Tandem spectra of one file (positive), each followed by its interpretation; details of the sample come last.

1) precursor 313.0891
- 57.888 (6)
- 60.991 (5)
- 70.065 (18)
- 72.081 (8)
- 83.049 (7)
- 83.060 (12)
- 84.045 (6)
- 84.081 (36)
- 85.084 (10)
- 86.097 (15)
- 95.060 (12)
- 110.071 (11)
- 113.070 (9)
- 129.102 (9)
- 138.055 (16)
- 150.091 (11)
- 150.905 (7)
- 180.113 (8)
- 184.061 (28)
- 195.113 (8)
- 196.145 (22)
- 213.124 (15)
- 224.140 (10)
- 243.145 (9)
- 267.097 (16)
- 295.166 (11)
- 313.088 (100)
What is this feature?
Low-mass fragments fit 138.055 C7H8NO2+, 113.070 C5H9N2O+, 110.071 C5H8N3+, 95.060 C5H7N2+, 86.097 C5H12N+, 84.081 C5H10N+, 84.045 C4H6NO+, 83.060 C4H7N2+, 83.049 C5H7O+, 72.081 C4H10N+, 70.065 C4H8N+. RT 0.6 min.

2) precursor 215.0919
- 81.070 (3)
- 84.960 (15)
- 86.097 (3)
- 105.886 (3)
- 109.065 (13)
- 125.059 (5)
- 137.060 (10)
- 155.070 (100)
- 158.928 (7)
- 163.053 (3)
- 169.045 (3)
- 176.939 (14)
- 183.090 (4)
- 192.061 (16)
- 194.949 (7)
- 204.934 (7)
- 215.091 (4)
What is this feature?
Best ion formula, uncertain: C10H15O5+. This spectrum alone may not be enough to confirm it. RT 1.1 min.
Peak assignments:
  109.065 = C7H9O+
  125.059 = C7H9O2+ (C3H6O3 lost)
  137.060 = C8H9O2+ (C2H6O3 lost)
  155.070 = C8H11O3+ (C2H4O2 lost)
  215.091 = C10H15O5+ precursor

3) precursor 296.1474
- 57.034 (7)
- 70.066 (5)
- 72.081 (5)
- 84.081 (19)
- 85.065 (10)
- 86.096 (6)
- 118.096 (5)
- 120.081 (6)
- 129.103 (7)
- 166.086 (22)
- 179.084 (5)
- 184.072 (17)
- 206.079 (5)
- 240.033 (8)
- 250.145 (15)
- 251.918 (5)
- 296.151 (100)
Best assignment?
Low-mass fragments fit 129.103 C6H13N2O+, 120.081 C8H10N+, 86.096 C5H12N+, 85.065 C5H9O+, 84.081 C5H10N+, 72.081 C4H10N+, 70.066 C4H8N+, 57.034 C3H5O+. RT 0.6 min.

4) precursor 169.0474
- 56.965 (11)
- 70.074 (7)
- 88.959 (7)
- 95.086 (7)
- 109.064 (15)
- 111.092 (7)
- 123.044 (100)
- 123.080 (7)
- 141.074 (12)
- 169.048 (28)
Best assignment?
No confident match or formula. RT 0.7 min.

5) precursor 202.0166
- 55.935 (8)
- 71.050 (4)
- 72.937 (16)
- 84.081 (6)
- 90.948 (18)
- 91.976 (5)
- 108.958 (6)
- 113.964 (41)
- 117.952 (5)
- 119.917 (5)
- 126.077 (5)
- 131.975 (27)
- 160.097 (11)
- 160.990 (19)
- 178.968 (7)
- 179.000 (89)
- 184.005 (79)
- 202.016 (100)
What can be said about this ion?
Reads as iron adduct ion (FeC6H12NO3+). RT 1.1 min.

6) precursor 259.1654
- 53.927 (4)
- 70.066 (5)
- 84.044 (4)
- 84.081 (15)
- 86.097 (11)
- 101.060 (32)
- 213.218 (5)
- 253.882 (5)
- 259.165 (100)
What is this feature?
Likely formula C12H22N2O4 ([M+H]+, ion C12H23N2O4+). Likely class: Carboxylic acids and derivatives. RT 0.7 min.
Chance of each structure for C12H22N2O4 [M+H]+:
  methyl 4-[1-(2-aminoacetyl)piperidin-3-yl]oxybutanoate, COC(=O)CCCOC1CCCN(C(=O)CN)C1 (14%)
  CC(C)CN(CC(N)=O)C(=O)C(C)C(C)C(=O)O (4%)
  not listed (82%)
Peak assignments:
  70.066 = C4H8N+
  84.044 = C4H6NO+
  84.081 = C5H10N+
  86.097 = C5H12N+
  101.060 = C5H9O2+
  259.165 = C12H23N2O4+ precursor

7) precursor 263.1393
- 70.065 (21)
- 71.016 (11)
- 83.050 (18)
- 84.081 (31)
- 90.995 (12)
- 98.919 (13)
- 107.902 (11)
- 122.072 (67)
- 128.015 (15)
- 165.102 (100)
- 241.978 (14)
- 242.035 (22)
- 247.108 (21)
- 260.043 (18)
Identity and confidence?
The ion is C14H19N2O3+. A better scan would help confirm this. RT 0.7 min.
Peak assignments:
  70.065 = C4H8N+
  83.050 = C5H7O+
  84.081 = C5H10N+
  122.072 = C8H10O+•
  165.102 = C9H13N2O+ (C5H6O2 lost)
  247.108 = C13H15N2O3+ (CH4 lost)

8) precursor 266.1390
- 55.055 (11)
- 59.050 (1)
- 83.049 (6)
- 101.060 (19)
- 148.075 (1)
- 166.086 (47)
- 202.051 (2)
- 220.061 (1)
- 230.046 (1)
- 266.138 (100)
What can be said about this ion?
Best ion formula, uncertain: C14H20NO4+. RT 0.7 min.
Peak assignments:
  55.055 = C4H7+
  83.049 = C5H7O+
  101.060 = C5H9O2+
  166.086 = C9H12NO2+
  266.138 = C14H20NO4+ precursor

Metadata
Organism or sample type: Homo sapiens
Mass spectrometer: Q Exactive
Study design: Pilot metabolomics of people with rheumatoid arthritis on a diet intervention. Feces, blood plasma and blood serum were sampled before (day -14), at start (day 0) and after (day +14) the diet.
Treatment: Rox diet
Material: feces
Time: 14 days after diet start
Clinical group: rheumatoid arthritis
Title: Pilot Data - Human Rheumatoid arthritis
